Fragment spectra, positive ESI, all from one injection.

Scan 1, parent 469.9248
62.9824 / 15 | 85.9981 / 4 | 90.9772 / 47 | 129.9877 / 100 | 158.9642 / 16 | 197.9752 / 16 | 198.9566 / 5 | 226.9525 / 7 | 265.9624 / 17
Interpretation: Likely inorganic or metal-containing ion. Retention 777 s.

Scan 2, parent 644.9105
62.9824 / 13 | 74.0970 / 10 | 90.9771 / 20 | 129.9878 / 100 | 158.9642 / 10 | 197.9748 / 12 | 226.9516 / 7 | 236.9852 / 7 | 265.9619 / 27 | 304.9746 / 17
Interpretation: Likely inorganic or metal-containing ion. Retention 779 s.

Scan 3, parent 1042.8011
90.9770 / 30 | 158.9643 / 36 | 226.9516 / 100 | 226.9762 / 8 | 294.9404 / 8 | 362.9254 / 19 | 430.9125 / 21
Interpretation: Reads as salt cluster ion (C15H11O26F6Na14+). Retention 777 s.

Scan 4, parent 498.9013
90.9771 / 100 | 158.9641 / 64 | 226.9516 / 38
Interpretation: Reads as salt cluster ion (C7H3O10F6Na6+). Retention 769 s.

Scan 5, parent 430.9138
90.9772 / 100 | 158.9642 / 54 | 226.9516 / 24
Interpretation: Reads as salt cluster ion (C6H6O12Na7+). Retention 772 s.

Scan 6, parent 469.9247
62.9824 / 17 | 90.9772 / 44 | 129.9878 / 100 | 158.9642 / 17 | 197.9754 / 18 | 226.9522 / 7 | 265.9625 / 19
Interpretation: Likely inorganic or metal-containing ion. Retention 771 s.

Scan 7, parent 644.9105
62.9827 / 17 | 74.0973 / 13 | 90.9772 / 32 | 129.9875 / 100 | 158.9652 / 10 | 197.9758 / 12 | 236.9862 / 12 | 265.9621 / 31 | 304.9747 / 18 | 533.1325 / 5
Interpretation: Likely inorganic or metal-containing ion. Retention 774 s.

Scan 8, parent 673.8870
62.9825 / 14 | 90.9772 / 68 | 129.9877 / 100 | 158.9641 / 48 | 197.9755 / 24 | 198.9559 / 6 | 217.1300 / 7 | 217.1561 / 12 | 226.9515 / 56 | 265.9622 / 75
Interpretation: Likely inorganic or metal-containing ion. Retention 783 s.

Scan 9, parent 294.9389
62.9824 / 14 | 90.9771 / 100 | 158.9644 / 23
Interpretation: Likely inorganic or metal-containing ion. Retention 776 s.

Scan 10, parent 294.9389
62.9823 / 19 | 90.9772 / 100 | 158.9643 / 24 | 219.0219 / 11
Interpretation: Likely inorganic or metal-containing ion. Retention 768 s.

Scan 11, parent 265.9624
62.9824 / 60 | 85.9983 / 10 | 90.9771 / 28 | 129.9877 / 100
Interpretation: Likely inorganic or metal-containing ion. Retention 774 s.

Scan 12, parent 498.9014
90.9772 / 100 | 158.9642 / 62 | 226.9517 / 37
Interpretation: Reads as salt cluster ion (C7H3O10F6Na6+). Retention 763 s.

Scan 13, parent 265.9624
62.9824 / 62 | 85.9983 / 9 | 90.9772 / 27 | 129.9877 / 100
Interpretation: Likely inorganic or metal-containing ion. Retention 763 s.

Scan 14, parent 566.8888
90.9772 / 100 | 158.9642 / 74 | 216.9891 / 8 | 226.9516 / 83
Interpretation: Likely inorganic or metal-containing ion. Retention 774 s.

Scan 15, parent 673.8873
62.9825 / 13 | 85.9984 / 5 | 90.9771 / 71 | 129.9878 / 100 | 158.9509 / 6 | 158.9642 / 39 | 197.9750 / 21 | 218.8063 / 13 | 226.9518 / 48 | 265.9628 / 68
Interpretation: Likely inorganic or metal-containing ion. Retention 763 s.

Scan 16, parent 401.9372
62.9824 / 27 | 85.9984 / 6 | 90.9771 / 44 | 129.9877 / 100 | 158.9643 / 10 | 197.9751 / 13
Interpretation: Likely inorganic or metal-containing ion. Retention 778 s.

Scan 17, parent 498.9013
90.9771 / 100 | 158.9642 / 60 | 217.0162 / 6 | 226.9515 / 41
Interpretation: Reads as salt cluster ion (C7H3O10F6Na6+). Retention 774 s.

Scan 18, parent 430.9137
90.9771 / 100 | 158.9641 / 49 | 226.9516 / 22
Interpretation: Reads as salt cluster ion (C6H6O12Na7+). Retention 766 s.

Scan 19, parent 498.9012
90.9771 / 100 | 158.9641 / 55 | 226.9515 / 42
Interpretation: Reads as salt cluster ion (C7H3O10F6Na6+). Retention 780 s.

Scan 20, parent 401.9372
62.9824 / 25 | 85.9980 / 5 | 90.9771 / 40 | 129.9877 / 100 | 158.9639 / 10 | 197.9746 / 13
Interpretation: Likely inorganic or metal-containing ion. Retention 767 s.

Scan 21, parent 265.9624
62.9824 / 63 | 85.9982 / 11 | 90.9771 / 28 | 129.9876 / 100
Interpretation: Likely inorganic or metal-containing ion. Retention 769 s.

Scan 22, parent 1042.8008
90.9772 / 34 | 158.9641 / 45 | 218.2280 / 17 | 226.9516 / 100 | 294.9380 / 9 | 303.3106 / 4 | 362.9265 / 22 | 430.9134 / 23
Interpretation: Reads as salt cluster ion (C15H11O26F6Na14+). Retention 784 s.

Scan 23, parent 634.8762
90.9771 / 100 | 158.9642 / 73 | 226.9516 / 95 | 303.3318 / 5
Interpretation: Likely inorganic or metal-containing ion. Retention 779 s.

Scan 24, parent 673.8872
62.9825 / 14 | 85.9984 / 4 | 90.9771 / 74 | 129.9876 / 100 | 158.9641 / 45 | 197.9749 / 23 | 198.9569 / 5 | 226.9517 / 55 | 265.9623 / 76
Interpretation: Likely inorganic or metal-containing ion. Retention 777 s.

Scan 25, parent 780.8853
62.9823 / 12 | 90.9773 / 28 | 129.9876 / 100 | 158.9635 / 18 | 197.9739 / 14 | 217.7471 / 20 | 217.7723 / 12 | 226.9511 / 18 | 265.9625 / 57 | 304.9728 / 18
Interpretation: No formula scored well. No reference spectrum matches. Retention 781 s.

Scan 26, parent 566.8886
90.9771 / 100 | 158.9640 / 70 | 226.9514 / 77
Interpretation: Likely inorganic or metal-containing ion. Retention 781 s.

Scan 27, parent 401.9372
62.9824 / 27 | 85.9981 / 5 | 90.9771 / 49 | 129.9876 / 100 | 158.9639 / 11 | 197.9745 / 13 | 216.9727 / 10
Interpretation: Likely inorganic or metal-containing ion. Retention 784 s.

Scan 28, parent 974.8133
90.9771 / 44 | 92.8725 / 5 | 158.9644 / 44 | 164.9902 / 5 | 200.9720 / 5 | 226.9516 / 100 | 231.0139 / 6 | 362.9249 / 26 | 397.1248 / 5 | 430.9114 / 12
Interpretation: Reads as salt cluster ion (C14H10O24F6Na13+). Retention 767 s.

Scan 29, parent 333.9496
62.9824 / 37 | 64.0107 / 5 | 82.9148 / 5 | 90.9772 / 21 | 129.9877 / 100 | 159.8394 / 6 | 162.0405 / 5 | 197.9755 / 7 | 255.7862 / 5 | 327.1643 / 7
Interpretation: Likely inorganic or metal-containing ion. Retention 781 s.

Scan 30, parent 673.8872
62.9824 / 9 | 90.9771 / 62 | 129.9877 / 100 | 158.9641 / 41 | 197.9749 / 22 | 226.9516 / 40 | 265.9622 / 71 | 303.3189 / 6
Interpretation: Likely inorganic or metal-containing ion. Retention 771 s.

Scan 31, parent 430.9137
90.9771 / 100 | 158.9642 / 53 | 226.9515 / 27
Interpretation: Reads as salt cluster ion (C6H6O12Na7+). Retention 783 s.

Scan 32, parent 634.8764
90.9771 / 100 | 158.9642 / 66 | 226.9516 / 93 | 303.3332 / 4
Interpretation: Likely inorganic or metal-containing ion. Retention 773 s.

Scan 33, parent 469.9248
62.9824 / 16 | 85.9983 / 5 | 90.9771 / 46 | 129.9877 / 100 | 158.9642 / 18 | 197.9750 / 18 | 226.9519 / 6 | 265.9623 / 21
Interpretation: Likely inorganic or metal-containing ion. Retention 765 s.

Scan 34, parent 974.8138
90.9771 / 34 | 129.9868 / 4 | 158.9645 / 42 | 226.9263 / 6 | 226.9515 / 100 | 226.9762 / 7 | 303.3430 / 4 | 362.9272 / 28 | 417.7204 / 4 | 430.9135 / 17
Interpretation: Reads as salt cluster ion (C14H10O24F6Na13+). Retention 774 s.

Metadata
MS platform: Q Exactive HF
Study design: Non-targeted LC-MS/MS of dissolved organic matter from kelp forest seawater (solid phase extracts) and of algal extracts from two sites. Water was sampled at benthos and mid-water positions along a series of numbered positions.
Run type: blank
Data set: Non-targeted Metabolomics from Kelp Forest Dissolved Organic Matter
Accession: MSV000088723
